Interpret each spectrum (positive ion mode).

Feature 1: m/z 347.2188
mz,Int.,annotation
80.9485,5,
81.0708,41,C6H9+
83.0858,45,C6H11+
85.0656,6,C5H9O+
85.1019,7,C6H13+
93.0709,20,
95.0858,40,C7H11+
97.0657,15,C6H9O+
97.1011,30,C7H13+
107.0803,6,
107.0856,28,C8H11+
109.1011,28,C8H13+
111.0813,15,C7H11O+
121.1027,34,
123.1170,25,C9H15+
125.0976,17,
135.1167,33,C10H15+
136.1210,5,
137.1346,13,
139.1136,21,
147.1182,6,
149.1328,40,C11H17+ (loss of C8H15NaO4)
153.1293,16,
163.1486,23,C12H19+ (loss of C7H13NaO4)
167.1442,5,
177.1651,6,
219.2110,39,C16H27+ (loss of C3H5NaO4)
220.2156,5,
237.2251,33,
238.2280,6,
307.0975,7,
311.2616,13,
329.2146,7,
329.2689,100,
330.2722,26,
331.1956,6,
Interpretation: Tentative composition C19H32NaO4+. This ion alone may not settle the call. Estimated probability 0.62. tR 4.9 min.

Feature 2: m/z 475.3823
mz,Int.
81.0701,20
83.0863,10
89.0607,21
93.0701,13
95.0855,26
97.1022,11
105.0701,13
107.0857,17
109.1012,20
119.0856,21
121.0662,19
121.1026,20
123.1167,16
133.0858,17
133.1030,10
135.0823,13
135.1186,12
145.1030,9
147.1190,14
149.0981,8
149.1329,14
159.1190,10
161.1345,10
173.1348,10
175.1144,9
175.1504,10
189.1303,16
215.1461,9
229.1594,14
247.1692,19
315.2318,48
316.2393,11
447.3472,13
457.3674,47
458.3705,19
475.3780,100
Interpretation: By mass alone: 149.1329 C11H17+, 133.0858 C6H13O3+, 123.1167 C9H15+, 119.0856 C9H11+, 109.1012 C8H13+, 107.0857 C8H11+, 105.0701 C8H9+, 95.0855 C7H11+, 93.0701 C7H9+, 83.0863 C6H11+, 81.0701 C6H9+. Possible markers: 133.0858 (polyethylene glycol unit). tR 5.0 min.

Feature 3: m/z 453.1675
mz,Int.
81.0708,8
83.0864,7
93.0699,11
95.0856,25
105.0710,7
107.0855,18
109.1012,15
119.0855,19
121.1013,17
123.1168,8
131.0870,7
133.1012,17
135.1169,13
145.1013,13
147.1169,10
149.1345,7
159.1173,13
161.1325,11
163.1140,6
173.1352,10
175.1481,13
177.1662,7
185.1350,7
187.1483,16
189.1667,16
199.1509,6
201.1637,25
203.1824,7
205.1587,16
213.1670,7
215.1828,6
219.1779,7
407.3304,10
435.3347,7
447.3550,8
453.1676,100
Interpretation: By mass alone: 161.1325 C12H17+, 159.1173 C12H15+, 147.1169 C11H15+, 145.1013 C11H13+, 135.1169 C10H15+, 133.1012 C10H13+, 123.1168 C9H15+, 121.1013 C9H13+, 119.0855 C9H11+, 109.1012 C8H13+, 107.0855 C8H11+, 95.0856 C7H11+, 93.0699 C7H9+. tR 4.9 min.

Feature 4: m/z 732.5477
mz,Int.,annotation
87.0441,2,
97.0649,2,
99.0805,5,C6H11O+
101.0961,4,
115.0754,13,C6H11O2+
117.0910,100,C6H13O2+
118.0943,7,
135.1015,1,
157.1225,1,
159.1379,1,
173.1175,1,
175.1330,40,C9H19O3+
176.1364,5,
184.0735,1,
233.1748,13,C12H25O4+
234.1784,2,
291.2163,4,
447.3467,8,
448.3499,2,
Interpretation: [M+NH4]+ of C36H74O13; best candidate, uncertain: PPG (12), CC(O)COC(C)COC(C)COC(C)COC(C)COC(C)COC(C)COC(C)COC(C)COC(C)COC(C)COC(C)CO. Likely class: Organooxygen compounds. Estimated probability 0.68. tR 4.9 min.
Ranked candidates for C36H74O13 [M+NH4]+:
  PPG (12), CC(O)COC(C)COC(C)COC(C)COC(C)COC(C)COC(C)COC(C)COC(C)COC(C)COC(C)COC(C)CO, p=68%
  OCCCOCCCOCCCOCCCOCCCOCCCOCCCOCCCOCCCOCCCOCCCOCCCO, p=5%
  not listed, p=27%

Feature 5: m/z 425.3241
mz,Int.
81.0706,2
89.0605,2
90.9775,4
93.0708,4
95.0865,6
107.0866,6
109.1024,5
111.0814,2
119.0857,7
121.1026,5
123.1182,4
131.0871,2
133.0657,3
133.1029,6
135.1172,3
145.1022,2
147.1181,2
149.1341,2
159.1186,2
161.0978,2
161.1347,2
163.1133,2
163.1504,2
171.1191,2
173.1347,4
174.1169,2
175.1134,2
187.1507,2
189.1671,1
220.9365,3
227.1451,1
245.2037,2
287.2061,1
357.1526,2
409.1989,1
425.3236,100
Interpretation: Tentative composition C23H46NaO5+. A better scan would help confirm this. tR 4.9 min.

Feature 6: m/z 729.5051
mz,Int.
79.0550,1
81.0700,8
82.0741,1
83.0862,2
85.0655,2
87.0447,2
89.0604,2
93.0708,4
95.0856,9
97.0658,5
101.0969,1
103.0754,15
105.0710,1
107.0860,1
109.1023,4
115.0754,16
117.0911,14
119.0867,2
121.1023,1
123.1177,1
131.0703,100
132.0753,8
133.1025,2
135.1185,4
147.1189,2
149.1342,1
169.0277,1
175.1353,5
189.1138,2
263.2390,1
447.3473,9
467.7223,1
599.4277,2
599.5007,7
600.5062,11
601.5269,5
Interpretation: By mass alone: 131.0703 C6H11O3+, 117.0911 C6H13O2+, 115.0754 C6H11O2+, 103.0754 C5H11O2+, 95.0856 C7H11+, 81.0700 C6H9+. tR 5.0 min.

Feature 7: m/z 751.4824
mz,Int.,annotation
81.0706,1,
89.0603,1,
93.0706,1,
95.0861,1,
102.0923,3,
115.0756,1,
121.1018,1,
129.8829,1,
133.0867,1,
140.0693,1,
155.0716,1,
177.1130,1,
237.9952,1,
368.3569,1,
447.3539,1,
621.4274,1,
679.4603,45,
680.4641,18,
681.4756,3,C35H69O12+ (loss of CH3NaO2)
751.4811,100,precursor
Interpretation: Likely formula C36H72O14 ([M+Na]+, ion C36H72NaO14+). This ion alone may not settle the call. Estimated probability 0.79. tR 4.9 min.

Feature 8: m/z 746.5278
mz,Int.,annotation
89.0606,1,
103.0753,14,C5H11O2+
115.0754,3,
117.0910,10,C6H13O2+
131.0703,100,C6H11O3+
132.0736,7,
133.0876,1,
175.1329,4,
189.1121,5,C9H17O4+
233.1748,1,
247.1582,2,
447.3468,5,
448.3518,2,
575.5030,1,
Interpretation: Likely formula C36H72O14 ([M+NH4]+, ion C36H76NO14+). Estimated probability 0.74. tR 4.9 min.
Ranked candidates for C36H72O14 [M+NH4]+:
  CC(O)COC(C)COC(C)COC(C)COC(C)COC(C)COC(C)COC(C)COC(C)COC(C)COC(C)COC(C)C(=O)O (in silico), p=10%
  CC(O)COC(C)COC(C)COC(C)COC(C)COC(C)COC(C)COC(C)COC(C)COC(C)COC(C)COCCC(=O)O, p=5%
  not listed, p=85%

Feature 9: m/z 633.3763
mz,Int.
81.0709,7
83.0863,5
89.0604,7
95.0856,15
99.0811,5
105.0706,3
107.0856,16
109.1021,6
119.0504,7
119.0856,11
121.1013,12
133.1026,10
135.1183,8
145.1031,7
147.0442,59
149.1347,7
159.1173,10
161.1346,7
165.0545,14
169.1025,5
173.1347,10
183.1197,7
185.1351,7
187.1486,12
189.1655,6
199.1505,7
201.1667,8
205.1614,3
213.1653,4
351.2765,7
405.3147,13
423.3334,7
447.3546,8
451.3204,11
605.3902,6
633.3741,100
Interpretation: By mass alone: 159.1173 C12H15+, 121.1013 C9H13+, 119.0856 C9H11+, 107.0856 C8H11+, 105.0706 C8H9+, 99.0811 C6H11O+, 95.0856 C7H11+, 89.0604 C4H9O2+, 83.0863 C6H11+. tR 4.9 min.

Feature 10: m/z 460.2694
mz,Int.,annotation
83.0493,1,
85.0286,1,
91.0541,2,
107.0855,6,C8H11+
111.0441,1,
119.0855,100,C9H11+
120.0888,11,
129.0546,2,
133.0648,2,
135.0804,23,C9H11O+
136.0838,3,
147.0652,2,
281.1378,3,
415.2115,4,C24H31O6+ (loss of C2H7N)
416.2152,1,
Interpretation: Likely formula C26H34O6 ([M+NH4]+, ion C26H38NO6+). A better scan would help confirm this. Estimated probability 0.72. tR 4.8 min.

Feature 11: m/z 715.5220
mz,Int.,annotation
81.0700,6,C6H9+
83.0864,2,
85.1016,1,
87.0449,2,
89.0606,2,
93.0708,2,
95.0856,8,C7H11+
97.0649,3,
97.1021,1,
99.0805,6,C6H11O+
101.0961,4,C6H13O+
107.0866,1,
109.1015,4,
115.0754,15,C6H11O2+
117.0910,100,C6H13O2+
118.0943,8,
121.1026,2,
123.1168,2,
133.0874,1,
159.1398,1,
173.1198,1,
175.1330,28,C9H19O3+
176.1362,3,
233.1745,8,C12H25O4+
447.3467,13,
448.3505,4,
575.5041,24,
576.5083,6,
673.3764,1,
674.3896,2,
Interpretation: [M+H]+ of C36H74O13; best candidate, uncertain: PPG (12), CC(O)COC(C)COC(C)COC(C)COC(C)COC(C)COC(C)COC(C)COC(C)COC(C)COC(C)COC(C)CO. Estimated probability 0.66. tR 4.9 min.
Ranked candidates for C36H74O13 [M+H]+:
  PPG (12), CC(O)COC(C)COC(C)COC(C)COC(C)COC(C)COC(C)COC(C)COC(C)COC(C)COC(C)COC(C)CO, p=66%
  not listed, p=34%

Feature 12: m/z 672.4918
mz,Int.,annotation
81.0705,3,
87.0448,4,C4H7O2+
89.0603,2,
95.0864,3,
97.0648,16,C6H9O+
99.0807,6,C6H11O+
101.0962,7,C6H13O+
102.0683,1,
107.0866,1,
109.1023,2,
115.0754,80,C6H11O2+
116.0800,5,
117.0910,100,C6H13O2+
118.0943,6,
119.0867,1,
124.0814,1,
131.0712,2,
133.0874,3,
157.1238,1,
173.1196,5,
175.1329,36,C9H19O3+
176.1389,3,
233.1750,13,C12H25O4+
291.2213,4,
447.3474,13,
448.3496,6,
575.5137,4,
Interpretation: Likely formula C33H66O12 ([M+NH4]+, ion C33H70NO12+). Estimated probability 0.84. tR 4.9 min.
Ranked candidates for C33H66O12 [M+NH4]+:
  CC(O)COC(C)COC(C)COC(C)COC(C)COC(C)COC(C)COC(C)COC(C)COC(C)COCC1CO1 (in silico), p=13%
  not listed, p=87%

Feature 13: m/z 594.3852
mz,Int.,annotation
80.0552,2,
84.0445,25,C4H6NO+
85.0294,5,C4H5O2+
87.0449,7,C4H7O2+
89.0598,15,C4H9O2+
95.0864,2,
96.0444,19,C5H6NO+
98.0609,4,
99.0452,6,
103.0397,2,
107.0867,2,
109.0298,4,
109.1020,2,
124.0817,2,
126.0550,38,C6H8NO2+
127.0595,2,
133.0859,14,C6H13O3+
144.0656,100,C6H10NO3+
145.0690,8,
177.1126,8,C8H17O4+
178.1252,6,
179.1290,2,
221.1415,5,
334.2746,8,
335.2810,2,
346.2794,4,
352.2849,9,C21H38NO3+
353.2928,2,
364.2845,33,
365.2887,11,
394.2952,8,
412.3063,26,C23H42NO5+ (loss of C6H14O6)
413.3092,9,
430.3163,54,C23H44NO6+ (loss of C6H12O5)
431.3202,18,
447.3523,2,
Interpretation: Likely formula C29H55NO11 ([M+H]+, ion C29H56NO11+). Estimated probability 0.75. tR 4.8 min.

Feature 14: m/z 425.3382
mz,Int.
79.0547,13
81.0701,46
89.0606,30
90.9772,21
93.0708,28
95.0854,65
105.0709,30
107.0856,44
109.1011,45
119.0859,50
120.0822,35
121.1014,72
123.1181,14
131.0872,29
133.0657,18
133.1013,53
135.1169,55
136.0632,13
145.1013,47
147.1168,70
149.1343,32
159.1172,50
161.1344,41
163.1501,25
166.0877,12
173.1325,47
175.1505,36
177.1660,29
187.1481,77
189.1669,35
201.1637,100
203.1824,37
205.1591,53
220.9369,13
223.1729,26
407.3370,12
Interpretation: Tentative formulas, best first: C24H45N2O4+ (79% of fragment height). By mass alone: 173.1325 C13H17+, 159.1172 C12H15+, 147.1168 C11H15+, 145.1013 C11H13+, 135.1169 C10H15+, 133.1013 C10H13+, 121.1014 C9H13+, 119.0859 C9H11+, 109.1011 C8H13+, 107.0856 C8H11+, 95.0854 C7H11+, 81.0701 C6H9+, 79.0547 C6H7+. tR 4.8 min.

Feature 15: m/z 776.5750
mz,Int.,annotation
80.0551,4,
87.0449,13,C4H7O2+
87.0811,3,
89.0598,19,C4H9O2+
91.0551,3,
93.0706,3,
95.0499,3,
95.0866,4,
97.0658,3,
101.0599,18,C5H9O2+
101.0966,2,
102.0686,5,
103.0754,100,C5H11O2+
104.0792,5,
109.1021,4,
115.0763,9,C6H11O2+
117.0912,23,C6H13O2+
124.0818,9,
131.8763,2,
133.0859,18,C6H13O3+
146.0952,3,
149.0980,3,
161.1196,33,C11H15N+•
175.1344,5,
177.1140,13,C11H15NO+•
184.0765,3,
199.1285,4,
219.1610,5,
221.1403,3,
278.7499,3,
360.7155,3,
374.0311,3,
447.3535,10,
598.5067,4,
641.0581,3,
Interpretation: Tentative composition C38H82NO14+. Estimated probability 0.83. tR 4.9 min.

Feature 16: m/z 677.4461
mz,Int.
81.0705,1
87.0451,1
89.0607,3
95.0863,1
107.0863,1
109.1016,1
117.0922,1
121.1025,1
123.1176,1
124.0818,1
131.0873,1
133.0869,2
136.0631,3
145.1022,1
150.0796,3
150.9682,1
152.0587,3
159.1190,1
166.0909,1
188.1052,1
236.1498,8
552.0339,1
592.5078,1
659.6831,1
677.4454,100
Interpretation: Ion formula C33H66NaO12+; adduct and structure open. This ion alone may not settle the call. tR 4.9 min.

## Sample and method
Sample origin: Zea mays
Mass spectrometer: Q-Exactive
Preparation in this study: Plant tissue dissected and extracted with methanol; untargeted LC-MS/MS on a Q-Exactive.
Treatment: untreated control
Material: corn plant tissue
Extract: methanol
Data set: Corn-Bacillus Interaction V
Repository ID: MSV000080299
